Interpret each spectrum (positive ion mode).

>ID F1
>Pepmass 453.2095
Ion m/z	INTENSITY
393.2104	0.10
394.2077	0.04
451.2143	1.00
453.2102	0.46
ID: Best ion formula, uncertain: C24H31F2O6+. A better scan would help confirm this. Much of the strong signal is not assigned to this ion. Retention time: 166 s.

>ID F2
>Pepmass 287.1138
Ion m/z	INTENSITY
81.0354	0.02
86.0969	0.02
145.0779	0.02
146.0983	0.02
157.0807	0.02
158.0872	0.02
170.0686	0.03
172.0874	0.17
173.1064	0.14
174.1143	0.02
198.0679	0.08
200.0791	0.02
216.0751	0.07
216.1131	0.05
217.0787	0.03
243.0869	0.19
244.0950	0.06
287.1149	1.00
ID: Best ion formula, uncertain: C14H15N4O3+. A better scan would help confirm this. Retention time: 169 s.

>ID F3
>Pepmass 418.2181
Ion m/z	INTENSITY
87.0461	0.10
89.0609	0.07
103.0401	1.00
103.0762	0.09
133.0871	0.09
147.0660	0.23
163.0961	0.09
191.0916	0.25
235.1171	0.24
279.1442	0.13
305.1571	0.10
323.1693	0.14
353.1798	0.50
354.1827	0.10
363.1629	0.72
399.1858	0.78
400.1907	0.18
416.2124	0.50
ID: Low-mass fragments fit 147.0660 C6H11O4+, 133.0871 C6H13O3+, 103.0762 C5H11O2+, 103.0401 C4H7O3+. No formula scored well. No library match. Retention time: 161 s.

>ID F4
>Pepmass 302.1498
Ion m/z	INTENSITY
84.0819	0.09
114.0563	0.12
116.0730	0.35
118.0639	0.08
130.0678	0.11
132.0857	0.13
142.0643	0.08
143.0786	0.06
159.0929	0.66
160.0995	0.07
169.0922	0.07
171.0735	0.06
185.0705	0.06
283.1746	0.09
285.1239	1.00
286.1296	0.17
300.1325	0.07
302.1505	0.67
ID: Neutral losses: NH3 to 285.1239. Likely trp-pro, NC(Cc1c[nH]c2ccccc12)C(=O)N1CCCC1C(=O)O or a close isomer (C16H19N3O3, [M+H]+). Class: Carboxylic acids and derivatives. Retention time: 164 s.
Structure candidates for C16H19N3O3 [M+H]+, most likely first: trp-pro, NC(Cc1c[nH]c2ccccc12)C(=O)N1CCCC1C(=O)O: 0.45; NC(Cc1cc2ccccc2[nH]1)C(=O)N1CCCC1C(=O)O: 0.04; not listed: 0.51

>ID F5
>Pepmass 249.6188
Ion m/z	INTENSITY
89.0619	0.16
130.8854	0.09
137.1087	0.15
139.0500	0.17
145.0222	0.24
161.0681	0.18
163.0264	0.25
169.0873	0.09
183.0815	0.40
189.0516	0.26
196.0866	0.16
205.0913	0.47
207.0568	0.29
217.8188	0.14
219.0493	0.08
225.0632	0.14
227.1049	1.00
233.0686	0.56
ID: No formula scored well. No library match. Retention time: 172 s.

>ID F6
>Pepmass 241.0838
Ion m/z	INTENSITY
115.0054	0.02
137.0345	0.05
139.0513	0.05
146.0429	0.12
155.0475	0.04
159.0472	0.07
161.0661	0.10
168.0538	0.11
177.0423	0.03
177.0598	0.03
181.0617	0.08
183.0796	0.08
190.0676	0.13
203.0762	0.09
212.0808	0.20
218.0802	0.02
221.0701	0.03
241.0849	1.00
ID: Best ion formula, uncertain: C13H14NaO3+. This ion alone may not settle the call. Retention time: 168 s.

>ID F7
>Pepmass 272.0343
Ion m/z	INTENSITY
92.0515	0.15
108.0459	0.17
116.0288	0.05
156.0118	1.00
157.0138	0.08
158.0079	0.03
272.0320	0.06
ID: Ranked ion formulas (unconfirmed): C9H10N3O5S+ 0.22. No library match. Retention time: 164 s.

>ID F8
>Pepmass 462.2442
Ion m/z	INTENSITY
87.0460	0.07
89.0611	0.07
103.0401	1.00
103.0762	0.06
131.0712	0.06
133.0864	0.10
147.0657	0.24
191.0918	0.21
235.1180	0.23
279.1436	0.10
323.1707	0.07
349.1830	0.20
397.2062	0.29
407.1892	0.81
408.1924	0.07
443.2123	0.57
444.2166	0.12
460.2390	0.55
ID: Low-mass fragments fit 133.0864 C6H13O3+, 131.0712 C6H11O3+, 103.0762 C5H11O2+, 103.0401 C4H7O3+. No formula scored well. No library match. Retention time: 168 s.

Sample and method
Organism: Homo sapiens
MS platform: maXis
Study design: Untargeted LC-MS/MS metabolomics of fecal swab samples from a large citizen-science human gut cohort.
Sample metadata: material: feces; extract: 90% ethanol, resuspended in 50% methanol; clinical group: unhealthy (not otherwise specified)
Title: AmericanGut3K dataset
Keywords: Fecal
Repository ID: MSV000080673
